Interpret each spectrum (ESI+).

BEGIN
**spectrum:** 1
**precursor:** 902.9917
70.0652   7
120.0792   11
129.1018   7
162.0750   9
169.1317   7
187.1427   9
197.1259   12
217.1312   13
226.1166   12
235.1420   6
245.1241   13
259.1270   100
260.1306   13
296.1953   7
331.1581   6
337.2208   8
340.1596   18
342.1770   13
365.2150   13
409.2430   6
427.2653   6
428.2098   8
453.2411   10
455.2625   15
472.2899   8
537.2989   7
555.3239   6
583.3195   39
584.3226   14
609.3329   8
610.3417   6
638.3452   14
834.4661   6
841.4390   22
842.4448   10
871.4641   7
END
Low-mass fragments fit 70.0652 C4H8N+. Retention 4.8 min.

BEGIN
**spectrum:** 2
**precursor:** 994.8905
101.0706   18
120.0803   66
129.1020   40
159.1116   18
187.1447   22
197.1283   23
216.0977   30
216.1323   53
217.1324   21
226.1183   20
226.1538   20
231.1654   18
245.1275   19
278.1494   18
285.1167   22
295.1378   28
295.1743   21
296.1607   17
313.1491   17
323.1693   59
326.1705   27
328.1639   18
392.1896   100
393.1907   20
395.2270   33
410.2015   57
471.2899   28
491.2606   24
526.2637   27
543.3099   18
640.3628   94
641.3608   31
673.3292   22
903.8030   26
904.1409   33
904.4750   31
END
Low-mass fragments fit 101.0706 C4H9N2O+. Retention 5.6 min.

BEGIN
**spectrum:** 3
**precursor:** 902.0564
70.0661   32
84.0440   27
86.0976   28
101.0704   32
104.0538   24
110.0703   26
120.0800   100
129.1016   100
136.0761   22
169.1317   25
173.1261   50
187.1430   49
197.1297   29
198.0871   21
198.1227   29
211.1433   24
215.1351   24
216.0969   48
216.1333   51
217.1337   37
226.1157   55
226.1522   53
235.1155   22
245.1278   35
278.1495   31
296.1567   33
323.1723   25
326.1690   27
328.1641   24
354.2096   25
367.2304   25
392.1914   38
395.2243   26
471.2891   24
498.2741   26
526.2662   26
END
Low-mass fragments fit 101.0704 C4H9N2O+, 86.0976 C5H12N+, 70.0661 C4H8N+. Possible markers: 86.0976 (leucine or isoleucine immonium), 70.0661 (proline immonium). Retention 5.3 min.

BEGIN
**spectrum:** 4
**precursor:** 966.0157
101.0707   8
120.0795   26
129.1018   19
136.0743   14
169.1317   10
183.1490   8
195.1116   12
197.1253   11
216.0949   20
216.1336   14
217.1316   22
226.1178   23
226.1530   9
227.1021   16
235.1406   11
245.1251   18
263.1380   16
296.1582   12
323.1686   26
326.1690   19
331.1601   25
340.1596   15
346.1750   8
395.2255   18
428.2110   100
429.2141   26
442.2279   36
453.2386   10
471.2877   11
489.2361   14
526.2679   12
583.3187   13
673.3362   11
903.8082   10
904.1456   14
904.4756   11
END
Low-mass fragments fit 101.0707 C4H9N2O+. Retention 5.1 min.

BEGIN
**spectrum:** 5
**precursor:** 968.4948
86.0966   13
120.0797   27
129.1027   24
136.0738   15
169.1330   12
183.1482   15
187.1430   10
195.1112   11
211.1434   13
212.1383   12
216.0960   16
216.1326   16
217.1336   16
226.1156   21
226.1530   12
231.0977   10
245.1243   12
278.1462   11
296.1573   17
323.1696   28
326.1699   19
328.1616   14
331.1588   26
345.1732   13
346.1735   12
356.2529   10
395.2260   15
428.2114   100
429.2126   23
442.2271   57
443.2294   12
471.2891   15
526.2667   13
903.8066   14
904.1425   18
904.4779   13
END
Mass differences fit CH2O2 + H2O to 904.4779. Low-mass fragments fit 86.0966 C5H12N+. Retention 5.1 min.

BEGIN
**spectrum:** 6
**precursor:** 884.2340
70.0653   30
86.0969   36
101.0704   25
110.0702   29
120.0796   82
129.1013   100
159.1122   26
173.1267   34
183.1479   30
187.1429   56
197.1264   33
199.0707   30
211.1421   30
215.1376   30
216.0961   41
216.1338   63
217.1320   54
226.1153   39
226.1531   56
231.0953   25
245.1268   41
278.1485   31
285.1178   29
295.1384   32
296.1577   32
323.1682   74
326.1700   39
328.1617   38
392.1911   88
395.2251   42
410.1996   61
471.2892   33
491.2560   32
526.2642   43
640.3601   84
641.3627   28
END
Low-mass fragments fit 101.0704 C4H9N2O+, 86.0969 C5H12N+, 70.0653 C4H8N+. Possible markers: 86.0969 (leucine or isoleucine immonium), 70.0653 (proline immonium). Retention 5.1 min.

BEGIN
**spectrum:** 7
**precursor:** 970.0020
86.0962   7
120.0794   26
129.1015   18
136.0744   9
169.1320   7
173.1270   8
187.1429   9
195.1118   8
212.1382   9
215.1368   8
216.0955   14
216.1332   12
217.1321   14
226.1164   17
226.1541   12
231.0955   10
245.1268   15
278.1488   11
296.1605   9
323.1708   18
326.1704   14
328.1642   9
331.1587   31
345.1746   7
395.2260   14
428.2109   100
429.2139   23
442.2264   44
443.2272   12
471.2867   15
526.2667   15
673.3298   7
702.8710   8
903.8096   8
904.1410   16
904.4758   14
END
Low-mass fragments fit 86.0962 C5H12N+. Retention 5.1 min.

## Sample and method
Species: Mus musculus
Instrument: impact
Sample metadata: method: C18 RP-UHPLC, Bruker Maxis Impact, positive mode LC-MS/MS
Tags: GNPS, Metabolomics, mus musculus
MassIVE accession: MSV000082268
